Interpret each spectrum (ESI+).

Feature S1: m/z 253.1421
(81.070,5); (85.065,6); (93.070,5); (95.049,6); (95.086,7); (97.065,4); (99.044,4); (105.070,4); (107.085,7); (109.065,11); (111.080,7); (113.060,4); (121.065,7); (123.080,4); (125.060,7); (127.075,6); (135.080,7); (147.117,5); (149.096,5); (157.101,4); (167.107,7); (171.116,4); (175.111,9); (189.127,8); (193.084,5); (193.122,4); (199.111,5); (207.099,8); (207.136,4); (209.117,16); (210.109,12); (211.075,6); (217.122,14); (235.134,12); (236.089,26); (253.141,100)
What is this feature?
Losses from the precursor: 2 H2O to 217.122, C2H6O to 207.099, CH2O2 + H2O to 189.127, C6H10O4 to 107.085. Small ions: 167.107 C10H15O2+, 149.096 C10H13O+, 147.117 C11H15+, 135.080 C9H11O+, 127.075 C7H11O2+, 125.060 C7H9O2+, 123.080 C8H11O+, 121.065 C8H9O+, 113.060 C6H9O2+, 111.080 C7H11O+, 109.065 C7H9O+, 107.085 C8H11+, 105.070 C8H9+, 99.044 C5H7O2+, 97.065 C6H9O+, 95.086 C7H11+, 95.049 C6H7O+, 93.070 C7H9+, 85.065 C5H9O+, 81.070 C6H9+. tR 3.3 min.

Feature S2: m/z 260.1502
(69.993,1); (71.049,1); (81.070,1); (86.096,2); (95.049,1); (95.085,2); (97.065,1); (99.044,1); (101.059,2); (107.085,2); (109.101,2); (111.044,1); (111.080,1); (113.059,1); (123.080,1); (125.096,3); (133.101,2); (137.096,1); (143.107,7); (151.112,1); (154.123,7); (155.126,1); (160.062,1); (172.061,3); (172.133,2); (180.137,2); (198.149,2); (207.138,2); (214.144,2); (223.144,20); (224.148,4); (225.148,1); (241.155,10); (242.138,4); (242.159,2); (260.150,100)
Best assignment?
Tentative composition C13H18N5O+. The call may need more than this one scan. tR 3.3 min.

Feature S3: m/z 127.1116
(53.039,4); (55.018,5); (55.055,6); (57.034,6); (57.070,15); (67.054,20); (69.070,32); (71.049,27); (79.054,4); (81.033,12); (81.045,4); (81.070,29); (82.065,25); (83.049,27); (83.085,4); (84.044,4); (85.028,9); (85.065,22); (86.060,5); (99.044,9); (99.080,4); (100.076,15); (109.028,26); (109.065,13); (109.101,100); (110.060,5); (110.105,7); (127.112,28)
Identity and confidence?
Likely formula C8H14O ([M+H]+, ion C8H15O+). (p = 0.75). tR 3.3 min.
Candidates for C8H14O [M+H]+, with the chance of each: sulcatone, CC(=O)CCC=C(C)C 0.09; 5-Methyl-5-hepten-2-one, CC=C(C)CCC(C)=O 0.05; 4,5-dimethylhex-4-en-2-one, CC(=O)CC(C)=C(C)C 0.05; 5-Octen-2-one, CCC=CCCC(C)=O 0.03; other 0.78
Assigned peaks: 127.112 = C8H15O+ precursor; 109.101 = C8H13+ loss of H2O; 99.080 = C6H11O+ loss of C2H4; 85.065 = C5H9O+ loss of C3H6; 83.049 = C5H7O+ loss of C3H8; 81.070 = C6H9+ loss of C2H6O; 71.049 = C4H7O+ loss of C4H8; 69.070 = C5H9+ loss of C3H6O; 67.054 = C5H7+ loss of C3H8O; 57.070 = C4H9+ loss of C4H6O; 57.034 = C3H5O+ loss of C5H10; 55.055 = C4H7+ loss of C4H8O; 55.018 = C3H3O+ loss of C5H12; 53.039 = C4H5+ loss of C4H10O

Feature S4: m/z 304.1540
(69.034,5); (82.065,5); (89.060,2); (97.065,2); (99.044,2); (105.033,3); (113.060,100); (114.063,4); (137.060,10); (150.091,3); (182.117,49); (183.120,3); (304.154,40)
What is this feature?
Tentatively Cocaine, COC(=O)C1C(OC(=O)c2ccccc2)CC2CCC1N2C or a related isomer (C17H21NO4, [M+H]+). (p = 0.65). tR 3.3 min.
Candidates for C17H21NO4 [M+H]+, with the chance of each: Cocaine, COC(=O)C1C(OC(=O)c2ccccc2)CC2CCC1N2C 0.43; COC(=O)C12CCC(CC(OC(=O)c3ccccc3)C1)N2C 0.10; CCOC(=O)C1C2CCC(CC1OC(=O)c1ccccc1)N2 0.08; other 0.39
Assigned peaks: 304.154 = C17H22NO4+ precursor; 182.117 = C10H16NO2+ loss of C7H6O2; 137.060 = C8H9O2+ loss of C9H13NO2; 113.060 = C6H9O2+ loss of C11H13NO2; 82.065 = C5H8N+; 69.034 = C4H5O+

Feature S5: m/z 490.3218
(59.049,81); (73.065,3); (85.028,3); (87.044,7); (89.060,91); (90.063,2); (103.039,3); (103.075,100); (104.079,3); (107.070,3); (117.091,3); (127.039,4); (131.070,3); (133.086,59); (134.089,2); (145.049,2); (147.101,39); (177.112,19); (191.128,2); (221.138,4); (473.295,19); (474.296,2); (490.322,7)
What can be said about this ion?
Likely COCCOCCOCCOCCOCCOCCOCCOCCOCCOCCO (C21H44O11, [M+NH4]+). Class: Organooxygen compounds. (p = 0.73). tR 3.3 min.
Candidates for C21H44O11 [M+NH4]+, with the chance of each: COCCOCCOCCOCCOCCOCCOCCOCCOCCOCCO 0.73; other 0.27
Assigned peaks: 490.322 = C21H48NO11+ precursor; 473.295 = C21H45O11+ loss of NH3; 177.112 = C8H17O4+; 147.101 = C7H15O3+ from *CCOCCOCCOC; 133.086 = C6H13O3+; 103.075 = C5H11O2+ from *CCOCCOC; 89.060 = C4H9O2+; 87.044 = C4H7O2+; 59.049 = C3H7O+

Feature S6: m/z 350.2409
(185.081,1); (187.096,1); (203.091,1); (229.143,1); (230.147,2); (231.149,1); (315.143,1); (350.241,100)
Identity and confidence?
Likely formula C17H33N3O3 ([M+Na]+, ion C17H33N3NaO3+). Another ion of the same compound would help confirm this. (p = 0.70). tR 3.3 min.
Assigned peaks: 350.241 = C17H33N3NaO3+ precursor; 230.147 = C8H21N3NaO3+ loss of C9H12

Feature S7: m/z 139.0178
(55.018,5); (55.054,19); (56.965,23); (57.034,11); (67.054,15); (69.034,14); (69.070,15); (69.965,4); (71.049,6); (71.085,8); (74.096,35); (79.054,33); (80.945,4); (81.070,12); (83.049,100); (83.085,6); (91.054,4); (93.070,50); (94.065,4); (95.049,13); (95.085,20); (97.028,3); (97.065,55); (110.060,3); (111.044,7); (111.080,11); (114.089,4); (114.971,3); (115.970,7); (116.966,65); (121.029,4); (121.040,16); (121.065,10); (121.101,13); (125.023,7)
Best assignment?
Small ions: 57.034 C3H5O+, 55.054 C4H7+. tR 3.3 min.

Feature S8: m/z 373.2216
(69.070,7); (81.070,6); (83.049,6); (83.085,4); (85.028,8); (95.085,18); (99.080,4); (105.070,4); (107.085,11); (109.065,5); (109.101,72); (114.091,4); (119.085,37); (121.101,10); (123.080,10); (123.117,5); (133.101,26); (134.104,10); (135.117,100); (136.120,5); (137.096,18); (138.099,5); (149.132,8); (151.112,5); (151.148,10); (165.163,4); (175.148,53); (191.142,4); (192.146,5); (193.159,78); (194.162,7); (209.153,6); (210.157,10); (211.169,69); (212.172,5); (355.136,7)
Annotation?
Likely formula C19H32O7 ([M+H]+, ion C19H33O7+). (p = 0.98). tR 3.4 min.
Candidates for C19H32O7 [M+H]+, with the chance of each: CC1=CC(=O)CC(C)(C)C1CCC(C)OC1OC(CO)C(O)C(O)C1O 0.12; other 0.88
Assigned peaks: 211.169 = C13H23O2+ loss of C6H10O5; 209.153 = C13H21O2+ loss of C6H12O5; 193.159 = C13H21O+ loss of C6H12O6; 175.148 = C13H19+ loss of C6H14O7; 151.148 = C11H19+; 151.112 = C10H15O+; 149.132 = C11H17+; 137.096 = C9H13O+; 135.117 = C10H15+; 133.101 = C10H13+; 123.117 = C9H15+; 123.080 = C8H11O+; 121.101 = C9H13+; 119.085 = C9H11+; 109.101 = C8H13+; 109.065 = C7H9O+; 107.085 = C8H11+; 95.085 = C7H11+; 85.028 = C4H5O2+; 83.085 = C6H11+; 83.049 = C5H7O+; 81.070 = C6H9+; 69.070 = C5H9+

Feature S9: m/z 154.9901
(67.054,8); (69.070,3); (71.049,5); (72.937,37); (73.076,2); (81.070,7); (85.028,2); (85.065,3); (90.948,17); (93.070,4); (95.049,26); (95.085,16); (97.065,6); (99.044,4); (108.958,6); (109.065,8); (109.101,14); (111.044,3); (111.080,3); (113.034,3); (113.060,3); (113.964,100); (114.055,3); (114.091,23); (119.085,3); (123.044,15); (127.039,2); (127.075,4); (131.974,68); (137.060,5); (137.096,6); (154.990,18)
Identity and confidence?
Likely iron adduct ion: FeC4H7N2O+. (p = 0.89). tR 3.4 min.

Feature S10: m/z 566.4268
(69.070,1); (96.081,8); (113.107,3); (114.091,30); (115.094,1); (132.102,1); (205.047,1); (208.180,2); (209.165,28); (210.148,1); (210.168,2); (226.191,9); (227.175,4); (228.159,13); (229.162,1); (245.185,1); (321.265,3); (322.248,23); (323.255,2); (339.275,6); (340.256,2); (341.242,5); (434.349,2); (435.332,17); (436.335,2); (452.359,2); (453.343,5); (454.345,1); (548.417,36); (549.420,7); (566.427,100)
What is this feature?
[M+H]+ of C30H55N5O5; best candidate, uncertain: O=C1CCCCCNC(=O)CCCCCNC(=O)CCCCCNC(=O)CCCCCNC(=O)CCCCCN1. (p = 0.58). tR 3.4 min.
Candidates for C30H55N5O5 [M+H]+, with the chance of each: O=C1CCCCCNC(=O)CCCCCNC(=O)CCCCCNC(=O)CCCCCNC(=O)CCCCCN1 0.58; other 0.42
Assigned peaks: 566.427 = C30H56N5O5+ precursor; 548.417 = C30H54N5O4+ loss of H2O; 453.343 = C24H45N4O4+ loss of C6H11NO; 452.359 = C24H46N5O3+ loss of C6H10O2; 435.332 = C24H43N4O3+ loss of C6H13NO2; 434.349 = C24H44N5O2+ loss of C6H12O3; 340.256 = C13H34N5O5+; 339.275 = C18H35N4O2+; 322.248 = C18H32N3O2+; 321.265 = C18H33N4O+; 228.159 = C12H22NO3+; 227.175 = C12H23N2O2+; 226.191 = C12H24N3O+; 210.148 = C12H20NO2+; 209.165 = C12H21N2O+; 208.180 = C12H22N3+; 114.091 = C6H12NO+; 113.107 = C6H13N2+; 96.081 = C6H10N+

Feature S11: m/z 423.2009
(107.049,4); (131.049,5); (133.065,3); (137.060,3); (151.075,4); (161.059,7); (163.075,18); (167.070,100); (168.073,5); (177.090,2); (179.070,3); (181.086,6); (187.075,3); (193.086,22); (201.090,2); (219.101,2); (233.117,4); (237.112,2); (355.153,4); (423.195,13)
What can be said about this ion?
[M+H]+ of C22H30O8; best candidate, uncertain: 5,5'-Dimethoxysecoisolariciresinol, COc1cc(CC(CO)C(CO)Cc2cc(OC)c(O)c(OC)c2)cc(OC)c1O. Class: Dibenzylbutane lignans. (p = 0.56). tR 3.4 min.
Candidates for C22H30O8 [M+H]+, with the chance of each: 5,5'-Dimethoxysecoisolariciresinol, COc1cc(CC(CO)C(CO)Cc2cc(OC)c(O)c(OC)c2)cc(OC)c1O 0.56; COc1cc(CC(O)C(O)CC(O)CCc2cc(OC)c(O)c(OC)c2)ccc1O 0.04; other 0.40
Assigned peaks: 355.153 = C21H23O5+ loss of CH8O3; 193.086 = C11H13O3+; 181.086 = C10H13O3+; 167.070 = C9H11O3+; 163.075 = C10H11O2+; 161.059 = C10H9O2+; 151.075 = C9H11O2+; 131.049 = C9H7O+; 107.049 = C7H7O+

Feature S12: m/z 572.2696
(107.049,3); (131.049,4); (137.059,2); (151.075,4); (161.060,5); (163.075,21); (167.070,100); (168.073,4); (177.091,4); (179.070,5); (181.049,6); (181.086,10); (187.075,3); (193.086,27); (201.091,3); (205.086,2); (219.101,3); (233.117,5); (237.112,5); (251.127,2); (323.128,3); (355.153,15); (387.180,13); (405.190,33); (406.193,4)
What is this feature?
Tentatively Ssioriside, COc1cc(CC(CO)C(COC2OCC(O)C(O)C2O)Cc2cc(OC)c(O)c(OC)c2)cc(OC)c1O or a related isomer (C27H38O12, [M+NH4]+). (p = 0.69). tR 3.4 min.
Candidates for C27H38O12 [M+NH4]+, with the chance of each: Ssioriside, COc1cc(CC(CO)C(COC2OCC(O)C(O)C2O)Cc2cc(OC)c(O)c(OC)c2)cc(OC)c1O 0.69; other 0.31
Assigned peaks: 405.190 = C22H29O7+ loss of C5H13NO5; 237.112 = C13H17O4+; 233.117 = C14H17O3+; 193.086 = C11H13O3+; 181.086 = C10H13O3+; 181.049 = C9H9O4+; 179.070 = C10H11O3+; 167.070 = C9H11O3+; 163.075 = C10H11O2+; 161.060 = C10H9O2+; 151.075 = C9H11O2+

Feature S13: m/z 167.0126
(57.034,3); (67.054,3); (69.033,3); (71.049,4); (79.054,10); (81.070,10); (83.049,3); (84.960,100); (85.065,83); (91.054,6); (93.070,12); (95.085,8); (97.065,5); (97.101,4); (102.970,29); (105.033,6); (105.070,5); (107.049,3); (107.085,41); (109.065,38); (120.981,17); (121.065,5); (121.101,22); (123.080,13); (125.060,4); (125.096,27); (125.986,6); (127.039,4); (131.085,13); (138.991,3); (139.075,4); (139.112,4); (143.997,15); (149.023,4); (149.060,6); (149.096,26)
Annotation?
Reads as inorganic or metal-containing ion. This scan alone may not settle the call. (p = 0.78). tR 3.4 min.

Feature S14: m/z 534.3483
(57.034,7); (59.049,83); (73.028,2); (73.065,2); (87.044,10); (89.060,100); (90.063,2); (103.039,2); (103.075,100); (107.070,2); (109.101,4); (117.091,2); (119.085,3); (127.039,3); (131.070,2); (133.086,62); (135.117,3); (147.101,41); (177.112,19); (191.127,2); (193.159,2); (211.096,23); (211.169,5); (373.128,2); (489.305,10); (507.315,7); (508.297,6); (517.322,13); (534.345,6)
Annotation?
Likely COCCOCCOCCOCCOCCOCCOCCOCCOCCOCCOCCO (C23H48O12, [M+NH4]+). (p = 0.71). tR 3.4 min.
Candidates for C23H48O12 [M+NH4]+, with the chance of each: COCCOCCOCCOCCOCCOCCOCCOCCOCCOCCOCCO 0.71; other 0.29
Assigned peaks: 534.345 = C23H52NO12+ precursor; 517.322 = C23H49O12+ loss of NH3; 211.169 = C13H23O2+; 211.096 = C11H15O4+; 177.112 = C8H17O4+; 147.101 = C7H15O3+ from *CCOCCOCCOC; 133.086 = C6H13O3+; 109.101 = C8H13+; 103.075 = C5H11O2+ from *CCOCCOC; 89.060 = C4H9O2+; 87.044 = C4H7O2+; 59.049 = C3H7O+; 57.034 = C3H5O+

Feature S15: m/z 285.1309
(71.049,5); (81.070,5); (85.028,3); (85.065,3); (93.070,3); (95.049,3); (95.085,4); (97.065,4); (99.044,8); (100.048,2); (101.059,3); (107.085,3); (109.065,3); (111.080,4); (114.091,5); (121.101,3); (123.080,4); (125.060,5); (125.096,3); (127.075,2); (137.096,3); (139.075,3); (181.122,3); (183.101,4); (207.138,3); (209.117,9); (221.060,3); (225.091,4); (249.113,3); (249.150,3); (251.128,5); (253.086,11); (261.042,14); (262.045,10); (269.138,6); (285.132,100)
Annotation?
Composition C12H22NaO6+; not identified further. Another ion of the same compound would help confirm this. (p = 0.97). tR 3.4 min.
Assigned peaks: 285.132 = C12H22NaO6+ precursor; 209.117 = C12H17O3+ loss of H5NaO3; 183.101 = C10H15O3+ loss of C2H7NaO3; 181.122 = C11H17O2+ loss of CH5NaO4; 139.075 = C8H11O2+ loss of C4H11NaO4; 137.096 = C9H13O+ loss of C3H9NaO5; 127.075 = C7H11O2+ loss of C5H11NaO4; 125.096 = C8H13O+ loss of C4H9NaO5; 125.060 = C7H9O2+ loss of C5H13NaO4; 123.080 = C8H11O+ loss of C4H11NaO5; 121.101 = C9H13+ loss of C3H9NaO6; 111.080 = C7H11O+ loss of C5H11NaO5; 109.065 = C7H9O+ loss of C5H13NaO5; 107.085 = C8H11+ loss of C4H11NaO6; 101.059 = C5H9O2+ loss of C7H13NaO4; 99.044 = C5H7O2+ loss of C7H15NaO4; 97.065 = C6H9O+ loss of C6H13NaO5; 95.085 = C7H11+ loss of C5H11NaO6; 95.049 = C6H7O+ loss of C6H15NaO5; 93.070 = C7H9+ loss of C5H13NaO6; 85.065 = C5H9O+; 85.028 = C4H5O2+; 81.070 = C6H9+; 71.049 = C4H7O+

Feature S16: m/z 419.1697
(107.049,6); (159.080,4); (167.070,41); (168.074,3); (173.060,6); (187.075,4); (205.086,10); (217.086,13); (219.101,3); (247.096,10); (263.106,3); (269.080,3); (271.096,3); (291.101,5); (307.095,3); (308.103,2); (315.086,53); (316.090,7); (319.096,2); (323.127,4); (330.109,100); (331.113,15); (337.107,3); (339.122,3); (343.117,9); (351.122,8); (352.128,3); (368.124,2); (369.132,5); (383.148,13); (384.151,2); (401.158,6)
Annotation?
Likely syringaresinol, COc1cc(C2OCC3C(c4cc(OC)c(O)c(OC)c4)OCC23)cc(OC)c1O or a close isomer (C22H26O8, [M+H]+). (p = 0.80). tR 3.4 min.
Candidates for C22H26O8 [M+H]+, with the chance of each: syringaresinol, COc1cc(C2OCC3C(c4cc(OC)c(O)c(OC)c4)OCC23)cc(OC)c1O 0.43; other 0.57
Assigned peaks: 401.158 = C22H25O7+ loss of H2O; 383.148 = C22H23O6+ loss of 2 H2O; 369.132 = C21H21O6+ loss of CH6O2; 351.122 = C21H19O5+ loss of CH8O3; 343.117 = C19H19O6+ loss of C3H8O2; 330.109 = C18H18O6+•; 323.127 = C20H19O4+ loss of C2H8O4; 315.086 = C17H15O6+ loss of C5H12O2; 291.101 = C19H15O3+ loss of C3H12O5; 247.096 = C14H15O4+ loss of C8H12O4; 217.086 = C13H13O3+; 205.086 = C12H13O3+; 187.075 = C12H11O2+; 173.060 = C11H9O2+; 167.070 = C9H11O3+; 107.049 = C7H7O+

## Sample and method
Mass spectrometer: Q Exactive
Sample: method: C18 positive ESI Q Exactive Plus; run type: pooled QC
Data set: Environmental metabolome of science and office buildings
Keywords: built environment
